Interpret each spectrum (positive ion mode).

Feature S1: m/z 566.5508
236.2402 10.06
252.2694 18.36
264.2676 100.00 = C18H34N+
265.2710 12.24
282.2807 12.48
284.2944 5.30 = C18H38NO+
310.3112 5.30
548.5404 5.36 = C36H70NO2+ loss of H2O
563.3697 4.94
A weak lead: Cer 36:1;O2, C36H71NO3, [M+H]+. This scan alone may not settle the call. RT = 730 s

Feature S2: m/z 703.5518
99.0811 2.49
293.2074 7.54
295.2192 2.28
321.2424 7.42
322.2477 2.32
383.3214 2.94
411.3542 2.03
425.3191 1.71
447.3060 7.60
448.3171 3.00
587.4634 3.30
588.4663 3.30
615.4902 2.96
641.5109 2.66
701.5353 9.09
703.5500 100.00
Best ion formula, uncertain: C41H76NaO7+. RT = 730 s

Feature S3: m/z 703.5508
117.0909 1.30 = C6H13O2+
293.2085 4.20 = C16H30NaO3+
321.2399 11.88 = C18H34NaO3+
322.2394 1.37
323.2505 0.98
383.3159 3.97 = C23H43O4+
384.3147 1.22
405.2968 1.00
411.3497 1.96
419.2782 0.70
421.2950 0.76 = C25H41O5+
425.3265 1.21 = C25H45O5+
447.3084 10.40 = C25H44NaO5+
448.3126 1.96
475.3353 0.91
477.3572 0.75 = C29H49O5+
587.4647 2.23 = C35H64NaO5+
593.5148 2.11
594.5121 0.71
597.4964 0.99
615.4945 3.64
616.5020 3.01
701.5364 6.62
703.5482 100.00 = C41H76NaO7+ precursor
Best ion formula, uncertain: C41H76NaO7+. RT = 732 s

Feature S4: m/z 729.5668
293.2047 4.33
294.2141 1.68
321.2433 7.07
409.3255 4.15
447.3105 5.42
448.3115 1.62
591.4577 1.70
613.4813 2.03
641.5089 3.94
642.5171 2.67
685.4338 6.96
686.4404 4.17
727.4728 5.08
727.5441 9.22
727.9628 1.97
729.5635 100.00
Best ion formula, uncertain: C43H78NaO7+. This scan alone may not settle the call. RT = 733 s

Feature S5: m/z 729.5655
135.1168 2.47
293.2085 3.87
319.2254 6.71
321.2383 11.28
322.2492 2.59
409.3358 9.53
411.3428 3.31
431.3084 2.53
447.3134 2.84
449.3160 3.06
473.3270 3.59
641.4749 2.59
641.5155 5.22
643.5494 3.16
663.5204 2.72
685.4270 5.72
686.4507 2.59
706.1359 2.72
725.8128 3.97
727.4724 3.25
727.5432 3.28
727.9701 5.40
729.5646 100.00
Best ion formula, uncertain: C43H78NaO7+. This scan alone may not settle the call. RT = 742 s

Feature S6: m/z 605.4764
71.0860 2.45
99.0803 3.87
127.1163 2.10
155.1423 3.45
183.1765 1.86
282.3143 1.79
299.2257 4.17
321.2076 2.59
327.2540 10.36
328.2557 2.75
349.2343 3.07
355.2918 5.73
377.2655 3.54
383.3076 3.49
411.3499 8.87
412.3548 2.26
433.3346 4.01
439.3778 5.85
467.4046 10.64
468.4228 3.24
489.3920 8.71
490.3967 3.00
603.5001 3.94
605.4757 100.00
Ion formula C35H66NaO6+; adduct and structure open. This scan alone may not settle the call. RT = 745 s

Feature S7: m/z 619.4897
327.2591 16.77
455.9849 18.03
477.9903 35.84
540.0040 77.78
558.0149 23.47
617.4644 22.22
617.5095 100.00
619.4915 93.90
Ion formula C36H68NaO6+; adduct and structure open. This scan alone may not settle the call. Some main peaks are unassigned, so the spectrum may be mixed. RT = 767 s

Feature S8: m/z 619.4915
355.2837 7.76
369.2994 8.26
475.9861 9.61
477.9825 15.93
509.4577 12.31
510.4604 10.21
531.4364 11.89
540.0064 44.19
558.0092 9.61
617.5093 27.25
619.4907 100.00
Ion formula C36H68NaO6+; adduct and structure open. RT = 773 s

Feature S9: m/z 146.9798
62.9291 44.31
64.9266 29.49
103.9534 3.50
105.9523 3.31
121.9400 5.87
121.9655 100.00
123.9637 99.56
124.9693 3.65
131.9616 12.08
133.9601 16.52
Likely inorganic or metal-containing ion. RT = 787 s

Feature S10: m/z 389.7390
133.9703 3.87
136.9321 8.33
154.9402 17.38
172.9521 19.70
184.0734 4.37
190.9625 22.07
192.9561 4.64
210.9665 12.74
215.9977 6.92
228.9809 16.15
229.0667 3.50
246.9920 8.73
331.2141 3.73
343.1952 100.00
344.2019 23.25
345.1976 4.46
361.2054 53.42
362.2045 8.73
Likely inorganic or metal-containing ion. This scan alone may not settle the call. RT = 793 s

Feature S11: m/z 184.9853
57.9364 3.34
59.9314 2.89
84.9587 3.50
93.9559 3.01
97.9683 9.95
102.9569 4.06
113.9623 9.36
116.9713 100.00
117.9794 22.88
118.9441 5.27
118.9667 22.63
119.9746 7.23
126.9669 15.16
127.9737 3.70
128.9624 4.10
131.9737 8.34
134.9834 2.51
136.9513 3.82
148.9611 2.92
Likely inorganic or metal-containing ion. RT = 795 s

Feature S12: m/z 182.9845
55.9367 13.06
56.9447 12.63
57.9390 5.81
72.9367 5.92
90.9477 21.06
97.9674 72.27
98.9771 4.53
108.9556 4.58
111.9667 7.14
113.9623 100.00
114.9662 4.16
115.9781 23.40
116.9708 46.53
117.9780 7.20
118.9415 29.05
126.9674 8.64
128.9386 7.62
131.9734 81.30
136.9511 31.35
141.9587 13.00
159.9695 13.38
Likely inorganic or metal-containing ion. RT = 802 s

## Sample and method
Source given for the study: food metagenome
Instrument: maXis
Method: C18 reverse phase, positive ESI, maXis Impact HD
Extract: ethanol-water
Material: food
Project: GFOP - Food - Plate1-26;28
